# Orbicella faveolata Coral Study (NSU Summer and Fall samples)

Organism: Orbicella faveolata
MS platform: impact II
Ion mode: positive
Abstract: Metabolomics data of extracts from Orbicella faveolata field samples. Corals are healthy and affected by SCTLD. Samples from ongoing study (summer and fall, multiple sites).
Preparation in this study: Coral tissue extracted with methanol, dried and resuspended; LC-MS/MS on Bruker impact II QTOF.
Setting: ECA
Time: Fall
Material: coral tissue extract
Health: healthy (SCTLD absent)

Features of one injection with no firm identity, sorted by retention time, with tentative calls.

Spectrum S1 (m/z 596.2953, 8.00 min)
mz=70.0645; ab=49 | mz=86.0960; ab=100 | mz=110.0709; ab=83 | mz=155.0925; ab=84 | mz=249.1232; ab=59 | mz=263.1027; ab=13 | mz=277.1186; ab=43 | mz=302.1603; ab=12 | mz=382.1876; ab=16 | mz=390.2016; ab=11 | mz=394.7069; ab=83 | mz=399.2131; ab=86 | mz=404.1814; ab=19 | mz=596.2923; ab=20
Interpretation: Fragments with one fitting formula: 110.0709 C5H8N3+, 86.0960 C5H12N+, 70.0645 C4H8N+. No formula scored well. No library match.

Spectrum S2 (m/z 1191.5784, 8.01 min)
mz=155.0926; ab=12; ion=C6H11N4O+ | mz=277.1169; ab=7 | mz=362.2075; ab=6 | mz=382.1878; ab=7 | mz=399.2135; ab=72 | mz=501.2348; ab=4 | mz=1191.5798; ab=100; ion=C60H79N12O14+ precursor
Interpretation: Tentative composition C60H79N12O14+. (p = 0.57)

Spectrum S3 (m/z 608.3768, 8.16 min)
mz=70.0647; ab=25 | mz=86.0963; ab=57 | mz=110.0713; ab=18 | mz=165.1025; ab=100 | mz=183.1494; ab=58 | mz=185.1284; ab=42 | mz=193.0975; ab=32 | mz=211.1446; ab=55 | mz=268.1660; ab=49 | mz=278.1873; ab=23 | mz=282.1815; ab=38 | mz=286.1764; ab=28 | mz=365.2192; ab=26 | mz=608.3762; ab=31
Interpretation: Fragments with one fitting formula: 86.0963 C5H12N+, 70.0647 C4H8N+. No formula scored well. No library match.

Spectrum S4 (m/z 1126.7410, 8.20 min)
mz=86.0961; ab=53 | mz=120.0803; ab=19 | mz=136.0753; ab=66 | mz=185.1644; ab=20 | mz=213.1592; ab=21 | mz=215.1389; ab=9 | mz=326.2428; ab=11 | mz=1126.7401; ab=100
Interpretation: Fragments with one fitting formula: 120.0803 C8H10N+, 86.0961 C5H12N+. No formula scored well. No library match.

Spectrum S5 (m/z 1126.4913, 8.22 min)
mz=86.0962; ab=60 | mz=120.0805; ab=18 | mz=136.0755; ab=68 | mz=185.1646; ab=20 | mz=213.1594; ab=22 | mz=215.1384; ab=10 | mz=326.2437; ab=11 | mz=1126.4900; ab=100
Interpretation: Fragments with one fitting formula: 120.0805 C8H10N+, 86.0962 C5H12N+. No formula scored well. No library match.

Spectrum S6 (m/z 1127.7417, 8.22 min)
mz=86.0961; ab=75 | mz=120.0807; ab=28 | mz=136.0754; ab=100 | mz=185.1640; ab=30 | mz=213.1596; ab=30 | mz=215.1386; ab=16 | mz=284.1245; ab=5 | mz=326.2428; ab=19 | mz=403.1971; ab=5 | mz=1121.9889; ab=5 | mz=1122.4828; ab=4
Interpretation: Fragments with one fitting formula: 120.0807 C8H10N+, 86.0961 C5H12N+. No formula scored well. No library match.

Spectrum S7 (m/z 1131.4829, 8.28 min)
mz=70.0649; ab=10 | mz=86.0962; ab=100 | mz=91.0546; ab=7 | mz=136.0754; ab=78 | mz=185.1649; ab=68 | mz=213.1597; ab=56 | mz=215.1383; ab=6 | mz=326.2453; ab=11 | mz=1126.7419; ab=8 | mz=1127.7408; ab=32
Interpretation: Fragments with one fitting formula: 91.0546 C7H7+, 86.0962 C5H12N+, 70.0649 C4H8N+. No formula scored well. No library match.

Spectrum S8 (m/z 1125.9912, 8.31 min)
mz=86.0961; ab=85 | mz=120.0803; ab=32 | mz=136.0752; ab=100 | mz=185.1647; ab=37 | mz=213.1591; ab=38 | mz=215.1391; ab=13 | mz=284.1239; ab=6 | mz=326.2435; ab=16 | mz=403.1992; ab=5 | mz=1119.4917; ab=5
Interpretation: Fragments with one fitting formula: 120.0803 C8H10N+, 86.0961 C5H12N+. No formula scored well. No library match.

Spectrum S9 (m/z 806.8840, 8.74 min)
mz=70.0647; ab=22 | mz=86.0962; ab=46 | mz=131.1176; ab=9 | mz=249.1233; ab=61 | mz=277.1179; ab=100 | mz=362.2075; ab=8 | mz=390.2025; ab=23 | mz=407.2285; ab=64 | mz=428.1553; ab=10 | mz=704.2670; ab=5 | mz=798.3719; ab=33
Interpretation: Fragments with one fitting formula: 86.0962 C5H12N+, 70.0647 C4H8N+. No formula scored well. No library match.

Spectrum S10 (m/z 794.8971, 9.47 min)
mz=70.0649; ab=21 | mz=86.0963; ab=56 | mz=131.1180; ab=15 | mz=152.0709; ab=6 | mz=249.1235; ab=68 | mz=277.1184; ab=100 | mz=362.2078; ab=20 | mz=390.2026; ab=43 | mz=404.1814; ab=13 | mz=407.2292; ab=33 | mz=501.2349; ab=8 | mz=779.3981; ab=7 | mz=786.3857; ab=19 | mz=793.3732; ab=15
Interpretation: Fragments with one fitting formula: 152.0709 C8H10NO2+, 131.1180 C6H15N2O+, 86.0963 C5H12N+, 70.0649 C4H8N+. No formula scored well. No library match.

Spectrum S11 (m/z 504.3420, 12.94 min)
mz=86.0963; ab=28; ion=C5H12N+ | mz=93.0699; ab=5; ion=C7H9+ | mz=104.1067; ab=100; ion=C5H14NO+ | mz=105.1100; ab=5 | mz=146.9817; ab=25; ion=C2H5NaO4P+ | mz=445.2678; ab=33; ion=C21H43NaO6P+ (loss of C3H9N) | mz=504.3406; ab=99; ion=C24H52NNaO6P+ precursor
Interpretation: A weak lead: LPC O-16:0, C24H52NO6P, [M+Na]+. (p = 0.58)

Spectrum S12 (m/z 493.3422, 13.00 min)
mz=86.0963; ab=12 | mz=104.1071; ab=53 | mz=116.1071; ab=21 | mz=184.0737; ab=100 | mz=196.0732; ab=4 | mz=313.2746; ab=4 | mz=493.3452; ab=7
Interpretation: Fragments with one fitting formula: 116.1071 C6H14NO+, 104.1071 C5H14NO+, 86.0963 C5H12N+. No formula scored well. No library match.

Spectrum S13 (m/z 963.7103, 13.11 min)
mz=104.1067; ab=67; ion=C5H14NO+ | mz=184.0730; ab=6 | mz=482.3596; ab=100 | mz=483.3632; ab=25 | mz=963.7108; ab=46; ion=C48H105N2O12P2+ precursor
Interpretation: Tentative composition C48H105N2O12P2+. Likely class: Glycerophospholipids. (p = 0.89)

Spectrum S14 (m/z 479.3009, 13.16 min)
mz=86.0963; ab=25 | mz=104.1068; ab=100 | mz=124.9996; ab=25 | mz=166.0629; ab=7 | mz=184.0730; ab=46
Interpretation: Fragments with one fitting formula: 104.1068 C5H14NO+, 86.0963 C5H12N+. No formula scored well. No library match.

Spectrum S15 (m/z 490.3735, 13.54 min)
mz=104.1070; ab=100; ion=C5H14NO+ | mz=132.1021; ab=21; ion=C6H14NO2+ | mz=490.3731; ab=68; ion=C26H52NO7+ precursor
Interpretation: [M+H]+ of C26H51NO7; probably LDGCC 16:0, CCCCCCCCCCCCCCCC(=O)OCC(O)COC(OCC[N+](C)(C)C)C(=O)[O-] or a near isomer. (p = 0.84).
Structure candidates for C26H51NO7 [M+H]+, most likely first: LDGCC 16:0, CCCCCCCCCCCCCCCC(=O)OCC(O)COC(OCC[N+](C)(C)C)C(=O)[O-], p=84%; none of these, p=16%

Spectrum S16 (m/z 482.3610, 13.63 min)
mz=86.0964; ab=27; ion=C5H12N+ | mz=104.1071; ab=100; ion=C5H14NO+ | mz=125.0000; ab=26; ion=C2H6O4P+ | mz=184.0736; ab=47 | mz=308.2951; ab=7 | mz=339.2893; ab=22; ion=C21H39O3+ (loss of C3H14NO3P) | mz=341.3046; ab=15; ion=C21H41O3+ (loss of C3H12NO3P) | mz=482.3603; ab=53; ion=C24H53NO6P+ precursor
Interpretation: Probably LPC O-16:0, C24H52NO6P, as [M+H]+. (p = 0.73)

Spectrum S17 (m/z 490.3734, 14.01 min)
mz=86.0963; ab=4; ion=C5H12N+ | mz=104.1071; ab=100; ion=C5H14NO+ | mz=105.1101; ab=6 | mz=132.1019; ab=24; ion=C6H14NO2+ | mz=490.3730; ab=53; ion=C26H52NO7+ precursor
Interpretation: [M+H]+ of C26H51NO7; probably LDGCC 16:0, CCCCCCCCCCCCCCCC(=O)OCC(O)COC(OCC[N+](C)(C)C)C(=O)[O-] or a near isomer. (p = 0.84).
Structure candidates for C26H51NO7 [M+H]+, most likely first: LDGCC 16:0, CCCCCCCCCCCCCCCC(=O)OCC(O)COC(OCC[N+](C)(C)C)C(=O)[O-], p=84%; none of these, p=16%

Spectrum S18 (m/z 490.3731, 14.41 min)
mz=104.1068; ab=100; ion=C5H14NO+ | mz=132.1019; ab=22; ion=C6H14NO2+ | mz=488.3109; ab=7 | mz=490.3719; ab=66; ion=C26H52NO7+ precursor
Interpretation: [M+H]+ of C26H51NO7; probably LDGCC 16:0, CCCCCCCCCCCCCCCC(=O)OCC(O)COC(OCC[N+](C)(C)C)C(=O)[O-] or a near isomer. A better scan would help confirm this. (p = 0.76).
Structure candidates for C26H51NO7 [M+H]+, most likely first: LDGCC 16:0, CCCCCCCCCCCCCCCC(=O)OCC(O)COC(OCC[N+](C)(C)C)C(=O)[O-], p=76%; none of these, p=24%

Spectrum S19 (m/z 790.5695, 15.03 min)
mz=86.0965; ab=9; ion=C5H12N+ | mz=184.0733; ab=100 | mz=788.6169; ab=4 | mz=790.5717; ab=19; ion=C46H81NO7P+ precursor
Interpretation: Tentative composition C46H81NO7P+. (p = 0.74)

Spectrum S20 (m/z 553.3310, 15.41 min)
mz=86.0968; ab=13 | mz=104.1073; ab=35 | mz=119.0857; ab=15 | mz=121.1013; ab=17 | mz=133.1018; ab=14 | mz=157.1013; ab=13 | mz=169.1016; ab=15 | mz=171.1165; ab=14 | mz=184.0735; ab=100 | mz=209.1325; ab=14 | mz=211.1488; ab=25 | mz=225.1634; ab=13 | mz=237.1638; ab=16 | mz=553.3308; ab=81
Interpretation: Fragments with one fitting formula: 171.1165 C13H15+, 169.1016 C13H13+, 157.1013 C12H13+, 133.1018 C10H13+, 121.1013 C9H13+, 119.0857 C9H11+, 104.1073 C5H14NO+, 86.0968 C5H12N+. Ranked ion formulas (unconfirmed): C25H49N2O11+ 0.22. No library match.

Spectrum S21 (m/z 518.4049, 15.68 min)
mz=104.1068; ab=100; ion=C5H14NO+ | mz=132.1016; ab=20; ion=C6H14NO2+ | mz=518.4033; ab=38; ion=C28H56NO7+ precursor
Interpretation: [M+H]+ of C28H55NO7; a weak lead is LDGCC 18:0, CCCCCCCCCCCCCCCCCC(=O)OCC(O)COC(OCC[N+](C)(C)C)C(=O)[O-] or something close to it. (p = 0.61).
Structure candidates for C28H55NO7 [M+H]+, most likely first: LDGCC 18:0, CCCCCCCCCCCCCCCCCC(=O)OCC(O)COC(OCC[N+](C)(C)C)C(=O)[O-], p=61%; none of these, p=39%

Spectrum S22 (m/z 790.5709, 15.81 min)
mz=86.0964; ab=8; ion=C5H12N+ | mz=184.0729; ab=100 | mz=788.6115; ab=5 | mz=790.5682; ab=22; ion=C44H82NNaO7P+ precursor
Interpretation: Tentative composition C44H82NNaO7P+. Likely class: Glycerophospholipids. (p = 0.74)

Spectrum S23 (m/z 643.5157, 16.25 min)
mz=81.0699; ab=10; ion=C6H9+ | mz=91.0540; ab=7; ion=C7H7+ | mz=95.0855; ab=13; ion=C7H11+ | mz=104.1069; ab=25; ion=C5H14NO+ | mz=109.1011; ab=10; ion=C8H13+ | mz=119.0852; ab=8; ion=C9H11+ | mz=262.2535; ab=77; ion=C18H32N+ | mz=264.2685; ab=40; ion=C18H34N+ | mz=280.2639; ab=43; ion=C18H34NO+ | mz=500.4835; ab=31; ion=C34H62NO+ (loss of C2H10NO4P) | mz=518.4927; ab=100; ion=C34H64NO2+ (loss of C2H8NO3P) | mz=520.5071; ab=41; ion=C34H66NO2+ (loss of C2H6NO3P) | mz=625.5064; ab=17; ion=C36H70N2O4P+ (loss of H2O) | mz=643.5164; ab=25; ion=C36H72N2O5P+ precursor
Interpretation: Ion C36H72N2O5P+, likely [M+H]+ of C36H71N2O5P; structure open. Likely class: Sphingolipids. (p = 0.81).
Structure candidates for C36H71N2O5P [M+H]+, most likely first: CCCCCCCCCC=CCCC=CC(O)C(COP(=O)(O)CCN)NC(=O)CCCCCCCCCCCCCCC, p=30%; none of these, p=70%

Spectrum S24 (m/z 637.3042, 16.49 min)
mz=83.0490; ab=5; ion=C5H7O+ | mz=147.1169; ab=21; ion=C11H15+ | mz=163.0157; ab=4; ion=C5H8O4P+ | mz=189.1639; ab=3; ion=C14H21+ | mz=239.0473; ab=11; ion=C11H12O4P+ | mz=295.1097; ab=4 | mz=337.0241; ab=73 | mz=393.0868; ab=51; ion=C15H23O8P2+ | mz=469.1185; ab=9; ion=C21H27O8P2+ (loss of C12H24) | mz=525.1814; ab=18; ion=C25H35O8P2+ (loss of C8H16) | mz=581.2438; ab=27; ion=C29H43O8P2+ (loss of C4H8) | mz=637.3052; ab=100; ion=C33H51O8P2+ precursor
Interpretation: Tentatively CC(C)(C)c1ccc(OP2(=O)OCC3(CO2)COP(=O)(Oc2ccc(C(C)(C)C)cc2C(C)(C)C)OC3)c(C(C)(C)C)c1 (C33H50O8P2, [M+H]+). (p = 0.64).
Structure candidates for C33H50O8P2 [M+H]+, most likely first: CC(C)(C)c1ccc(OP2(=O)OCC3(CO2)COP(=O)(Oc2ccc(C(C)(C)C)cc2C(C)(C)C)OC3)c(C(C)(C)C)c1, p=64%; none of these, p=36%

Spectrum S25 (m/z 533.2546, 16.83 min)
mz=390.2731; ab=4 | mz=500.2213; ab=13; ion=C32H28N4O2+• | mz=515.2434; ab=55; ion=C33H31N4O2+ (loss of H2O) | mz=533.2529; ab=100; ion=C33H33N4O3+ precursor
Interpretation: Ion C33H33N4O3+, likely [M+H]+ of C33H32N4O3; structure open. Likely class: Tetrapyrroles and derivatives. A better scan would help confirm this. (p = 0.75)

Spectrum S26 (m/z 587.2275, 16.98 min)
mz=93.0700; ab=2; ion=C7H9+ | mz=107.0857; ab=2; ion=C8H11+ | mz=121.1008; ab=4; ion=C9H13+ | mz=135.1169; ab=3; ion=C10H15+ | mz=455.2235; ab=6 | mz=483.2182; ab=16 | mz=511.2126; ab=15; ion=C33H27N4O2+ (loss of C2H4O3) | mz=527.2067; ab=8; ion=C33H27N4O3+ (loss of C2H4O2) | mz=543.2386; ab=7; ion=C34H31N4O3+ (loss of CO2) | mz=567.4191; ab=3 | mz=587.2278; ab=100; ion=C35H31N4O5+ precursor
Interpretation: Tentative composition C35H31N4O5+. A better scan would help confirm this. (p = 0.56).
Structure candidates for C35H30N4O5 [M+H]+, most likely first: C=CC1=C(C)c2cc3[nH]c(c(C=CC(=O)O)c3C)c3c4nc(cc5[nH]c(cc1n2)c(C)c5C=C)C(C)=C4C(=O)C3C(=O)OC, p=23%; none of these, p=77%

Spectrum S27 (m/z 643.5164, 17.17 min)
mz=81.0694; ab=10; ion=C6H9+ | mz=93.0692; ab=9; ion=C7H9+ | mz=95.0851; ab=15; ion=C7H11+ | mz=97.1008; ab=10; ion=C7H13+ | mz=109.1008; ab=7; ion=C8H13+ | mz=119.0850; ab=8; ion=C9H11+ | mz=126.0318; ab=8; ion=C2H9NO3P+ | mz=262.2526; ab=77; ion=C18H32N+ | mz=280.2631; ab=39; ion=C18H34NO+ | mz=500.4813; ab=34; ion=C34H62NO+ (loss of C2H10NO4P) | mz=518.4918; ab=100; ion=C34H64NO2+ (loss of C2H8NO3P) | mz=520.5060; ab=34; ion=C34H66NO2+ (loss of C2H6NO3P) | mz=625.5052; ab=18; ion=C36H70N2O4P+ (loss of H2O) | mz=643.5152; ab=22; ion=C36H72N2O5P+ precursor
Interpretation: Ion C36H72N2O5P+, likely [M+H]+ of C36H71N2O5P; structure open. (p = 0.72).
Structure candidates for C36H71N2O5P [M+H]+, most likely first: CCCCCCCCCC=CCCC=CC(O)C(COP(=O)(O)CCN)NC(=O)CCCCCCCCCCCCCCC, p=57%; none of these, p=43%

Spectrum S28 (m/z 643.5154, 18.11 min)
mz=81.0696; ab=12; ion=C6H9+ | mz=83.0854; ab=10; ion=C6H11+ | mz=91.0546; ab=6; ion=C7H7+ | mz=95.0853; ab=14; ion=C7H11+ | mz=97.1009; ab=8; ion=C7H13+ | mz=109.1008; ab=9; ion=C8H13+ | mz=119.0849; ab=8; ion=C9H11+ | mz=133.1012; ab=7; ion=C10H13+ | mz=262.2526; ab=76; ion=C18H32N+ | mz=280.2636; ab=38; ion=C18H34NO+ | mz=500.4829; ab=30; ion=C34H62NO+ (loss of C2H10NO4P) | mz=518.4925; ab=100; ion=C34H64NO2+ (loss of C2H8NO3P) | mz=625.5054; ab=18; ion=C36H70N2O4P+ (loss of H2O) | mz=643.5154; ab=22; ion=C36H72N2O5P+ precursor
Interpretation: Ion C36H72N2O5P+, likely [M+H]+ of C36H71N2O5P; structure open. (p = 0.73).
Structure candidates for C36H71N2O5P [M+H]+, most likely first: CCCCCCCCCC=CCCC=CC(O)C(COP(=O)(O)CCN)NC(=O)CCCCCCCCCCCCCCC, p=57%; none of these, p=43%

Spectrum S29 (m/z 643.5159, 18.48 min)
mz=81.0696; ab=10; ion=C6H9+ | mz=83.0851; ab=7; ion=C6H11+ | mz=95.0854; ab=15; ion=C7H11+ | mz=97.1005; ab=8; ion=C7H13+ | mz=109.1010; ab=7; ion=C8H13+ | mz=119.0856; ab=8; ion=C9H11+ | mz=133.1010; ab=6; ion=C10H13+ | mz=256.2634; ab=6; ion=C16H34NO+ | mz=262.2525; ab=77; ion=C18H32N+ | mz=280.2633; ab=33; ion=C18H34NO+ | mz=500.4831; ab=33; ion=C34H62NO+ (loss of C2H10NO4P) | mz=518.4924; ab=100; ion=C34H64NO2+ (loss of C2H8NO3P) | mz=625.5056; ab=18; ion=C36H70N2O4P+ (loss of H2O) | mz=643.5161; ab=22; ion=C36H72N2O5P+ precursor
Interpretation: Ion C36H72N2O5P+, likely [M+H]+ of C36H71N2O5P; structure open. (p = 0.73).
Structure candidates for C36H71N2O5P [M+H]+, most likely first: CCCCCCCCCC=CCCC=CC(O)C(COP(=O)(O)CCN)NC(=O)CCCCCCCCCCCCCCC, p=57%; none of these, p=43%
